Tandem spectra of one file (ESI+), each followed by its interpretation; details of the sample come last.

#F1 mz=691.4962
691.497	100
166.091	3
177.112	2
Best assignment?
Tentative composition C35H72NaO11+. A better scan would help confirm this. Eluted at 10.0 min.

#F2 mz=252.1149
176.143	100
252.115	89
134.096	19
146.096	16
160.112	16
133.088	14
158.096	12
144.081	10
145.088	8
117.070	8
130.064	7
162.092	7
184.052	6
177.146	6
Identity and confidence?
Formula candidates: C14H19ClNO+ (93% of fragment height). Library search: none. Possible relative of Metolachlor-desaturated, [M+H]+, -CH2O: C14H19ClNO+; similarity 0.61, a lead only. Eluted at 14.2 min.

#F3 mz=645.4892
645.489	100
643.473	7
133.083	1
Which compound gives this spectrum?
Tentative composition C34H70NaO9+. Eluted at 11.3 min.

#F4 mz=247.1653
124.086	100	C6H10N3+ loss of C6H9N3
148.086	38	C8H10N3+ loss of C4H9N3
165.112	16	C8H13N4+ loss of C4H6N2
107.060	9	C6H7N2+ loss of C6H12N4
125.090	9
189.114	5	C10H13N4+ loss of C2H6N2
149.088	3
206.138	2
166.113	2
Annotation?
Tentative composition C12H19N6+. Eluted at 14.3 min.

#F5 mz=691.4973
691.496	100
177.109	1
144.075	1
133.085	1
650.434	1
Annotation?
Tentative composition C35H72NaO11+. Another ion of the same compound would help confirm this. Eluted at 9.9 min.

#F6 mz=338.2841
338.284	100	precursor
134.097	30	C9H12N+
266.191	6	C19H24N+ from *C(C)(C)c1ccc(Nc2ccc(C(C)(C)C)cc2)cc1
267.196	6
135.100	5
106.065	2	C7H8N+
268.199	2
226.156	1	C16H20N+ from *c1ccc(Nc2ccc(C(C)(C)C)cc2)cc1
149.120	1
148.110	1
280.208	1
252.172	1
119.075	1
282.218	1
Best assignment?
[M+H]+ of C24H35N, probably CC(C)(C)CC(C)(C)c1ccc(Nc2ccc(C(C)(C)C)cc2)cc1. Eluted at 11.0 min.
Structure candidates for C24H35N [M+H]+, most likely first: CC(C)(C)CC(C)(C)c1ccc(Nc2ccc(C(C)(C)C)cc2)cc1 (75%) | not listed (25%)

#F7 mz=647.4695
647.469	100	precursor
144.076	13
177.112	10
133.085	10	C6H13O3+
166.090	7
188.104	7
377.215	6	C16H34NaO8+
221.137	5	C10H21O5+
463.245	5
331.179	4	C16H27O7+
175.098	4	C8H15O4+
210.118	4
421.244	3	C18H38NaO9+
254.134	3
What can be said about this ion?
Tentative composition C33H68NaO10+. A better scan would help confirm this. Eluted at 9.9 min.
Structure candidates for C33H68O10 [M+Na]+, most likely first: CCCCCCCCCCCCCCCOCCOCCOCCOCCOCCOCCOCCOCCOCCO (15%) | CCCCCCCCCCCCOCC(C)OCC(C)OCC(C)OCCOCCOCCOCCOCCOCCO (6%) | CCCCCCCCCCCCCOCCOCCOCCOCCOCCOCCOCCOCCOCCOCC (5%) | not listed (74%)

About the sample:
Organism listed for the study: Homo sapiens
Instrument: maXis
This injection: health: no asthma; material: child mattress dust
Dataset: Mattress Dust
